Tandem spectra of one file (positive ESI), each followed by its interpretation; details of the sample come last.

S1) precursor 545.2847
146.981: 293 C2H5NaO4P+; 207.996: 377
341.304: 477 C21H41O3+; 443.257: 406 C23H40O6P+
444.260: 172; 461.264: 1000
462.265: 273; 477.228: 164
487.279: 288; 488.285: 188
Assignment: Ion formula probably C25H47NaO9P+. This ion alone may not settle the call. Retention time: 443 s.

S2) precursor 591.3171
95.091: 158; 133.090: 132
140.169: 136; 180.100: 277
273.154: 142; 301.153: 1000 C14H23NO6+•
303.171: 304 C17H23N2O3+; 466.271: 142 C27H36N3O4+
468.187: 142; 477.231: 136 C30H29N4O2+
Assignment: Ion formula probably C33H43N4O6+. Retention time: 450 s.

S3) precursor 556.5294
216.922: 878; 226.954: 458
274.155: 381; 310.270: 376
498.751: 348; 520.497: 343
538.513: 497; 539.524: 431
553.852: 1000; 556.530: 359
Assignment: Ion formula probably C34H70NO4+. Much of the strong signal is not assigned to this ion. Retention time: 705 s.

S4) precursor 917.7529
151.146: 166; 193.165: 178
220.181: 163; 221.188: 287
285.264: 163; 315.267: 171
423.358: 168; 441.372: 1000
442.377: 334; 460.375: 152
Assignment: Ion formula probably C60H101O6+. This scan alone may not settle the call. Retention time: 467 s.

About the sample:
Species: Mus musculus
MS platform: maXis
Health: healthy
Genotype: specific pathogen free
Method: extraction methanol-water (1:1); C18 positive ESI
Extract: methanol-water (1:1)
Sex: female
Project: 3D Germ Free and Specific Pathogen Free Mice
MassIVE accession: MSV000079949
